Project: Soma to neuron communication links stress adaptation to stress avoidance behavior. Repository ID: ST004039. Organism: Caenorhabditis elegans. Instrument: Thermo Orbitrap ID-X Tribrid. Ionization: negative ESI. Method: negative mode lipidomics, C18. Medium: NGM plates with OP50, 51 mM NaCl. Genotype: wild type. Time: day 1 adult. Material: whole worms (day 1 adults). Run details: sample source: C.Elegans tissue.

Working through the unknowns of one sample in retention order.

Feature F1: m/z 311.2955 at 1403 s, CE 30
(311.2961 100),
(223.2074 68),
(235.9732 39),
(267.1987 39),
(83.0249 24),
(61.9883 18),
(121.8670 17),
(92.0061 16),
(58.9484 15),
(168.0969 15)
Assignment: Ion formula probably C20H39O2-. The spectrum may be mixed.

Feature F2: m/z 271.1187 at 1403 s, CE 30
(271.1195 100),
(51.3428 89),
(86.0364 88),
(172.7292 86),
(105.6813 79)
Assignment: The ion is C13H19O6-. A better scan would help confirm this. The spectrum may be mixed.

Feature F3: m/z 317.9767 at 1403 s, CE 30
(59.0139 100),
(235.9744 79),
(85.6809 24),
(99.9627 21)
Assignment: Reads as salt cluster ion (C6H11NO8PNaK-). A better scan would help confirm this.

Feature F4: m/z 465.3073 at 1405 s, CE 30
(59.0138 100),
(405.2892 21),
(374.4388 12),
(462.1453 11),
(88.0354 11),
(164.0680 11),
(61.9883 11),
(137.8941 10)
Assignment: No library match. Candidate ion formulas, none certain: C24H41N4O5- (score 0.18, explains 62%).

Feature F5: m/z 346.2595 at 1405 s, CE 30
(59.0138 100) C2H3O2-,
(235.9740 15),
(65.2561 8),
(78.8255 7),
(170.0924 7)
Assignment: The ion is C18H36NO5-.

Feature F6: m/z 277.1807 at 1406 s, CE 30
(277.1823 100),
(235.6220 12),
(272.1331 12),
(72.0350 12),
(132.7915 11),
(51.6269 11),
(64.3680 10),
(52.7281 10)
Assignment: Ion formula probably C17H25O3-. A better scan would help confirm this.

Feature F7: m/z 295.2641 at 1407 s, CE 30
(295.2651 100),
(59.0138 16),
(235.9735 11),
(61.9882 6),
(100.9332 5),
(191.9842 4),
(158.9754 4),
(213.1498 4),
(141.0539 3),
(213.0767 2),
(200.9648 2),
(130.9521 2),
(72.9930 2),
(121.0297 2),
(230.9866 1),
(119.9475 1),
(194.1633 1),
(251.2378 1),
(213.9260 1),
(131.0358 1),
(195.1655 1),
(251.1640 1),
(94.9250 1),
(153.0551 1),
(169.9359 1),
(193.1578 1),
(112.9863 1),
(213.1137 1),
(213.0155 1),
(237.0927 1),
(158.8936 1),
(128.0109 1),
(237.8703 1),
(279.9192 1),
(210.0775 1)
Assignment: Ion formula probably C19H35O2-. The spectrum may be mixed.

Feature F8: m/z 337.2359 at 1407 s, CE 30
(255.2330 100) C16H31O2- loss of C2H3NaO2,
(90.9739 11),
(141.1125 10),
(66.0867 10),
(59.0140 10) C2H3O2-,
(182.0107 10),
(104.1386 9)
Assignment: Ion formula probably C18H34NaO4-. Another ion of the same compound would help confirm this.

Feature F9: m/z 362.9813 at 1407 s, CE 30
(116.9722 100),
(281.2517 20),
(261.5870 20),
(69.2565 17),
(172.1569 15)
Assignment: Reads as salt cluster ion (C8H12O8ClNa4-). A better scan would help confirm this.

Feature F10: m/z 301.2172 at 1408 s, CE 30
(121.0294 100) C7H5O2- loss of C13H24,
(59.0137 20) C2H3O2-,
(301.2164 18) C20H29O2- (precursor),
(184.4739 9),
(76.4753 9),
(56.2703 9),
(72.6221 9),
(147.2227 9),
(114.6096 8),
(70.6800 8)
Assignment: C20H29O2-; most likely C20H30O2 as [M-H]-. No structure assigned. The spectrum may be mixed.

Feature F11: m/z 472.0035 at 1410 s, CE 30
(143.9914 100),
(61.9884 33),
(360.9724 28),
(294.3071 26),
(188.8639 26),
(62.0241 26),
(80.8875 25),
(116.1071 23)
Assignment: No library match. Candidate ion formulas, none certain: C13H14NO16S- (score 0.37, explains 46%).

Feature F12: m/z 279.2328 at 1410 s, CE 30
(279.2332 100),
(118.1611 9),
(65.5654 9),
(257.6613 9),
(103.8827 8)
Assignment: The ion is C18H31O2-. A better scan would help confirm this.

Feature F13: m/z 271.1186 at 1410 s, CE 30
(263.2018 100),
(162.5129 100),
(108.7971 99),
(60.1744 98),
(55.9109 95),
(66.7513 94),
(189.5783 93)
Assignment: The ion is C13H19O6-. A better scan would help confirm this. Much of the strong signal is not assigned to this ion. The spectrum may be mixed.

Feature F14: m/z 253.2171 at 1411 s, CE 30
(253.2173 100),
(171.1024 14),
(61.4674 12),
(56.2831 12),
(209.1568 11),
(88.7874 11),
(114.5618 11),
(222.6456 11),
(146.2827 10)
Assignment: The ion is C16H29O2-. A better scan would help confirm this.

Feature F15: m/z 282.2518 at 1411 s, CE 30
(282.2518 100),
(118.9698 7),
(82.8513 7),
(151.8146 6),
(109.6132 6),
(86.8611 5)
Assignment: Ion formula probably C18H33O2-. What was isolated is the M+1 isotope of that ion.

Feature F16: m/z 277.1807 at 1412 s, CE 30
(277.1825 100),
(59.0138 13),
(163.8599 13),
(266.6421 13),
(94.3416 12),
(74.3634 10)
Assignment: Ion formula probably C17H25O3-. A better scan would help confirm this.
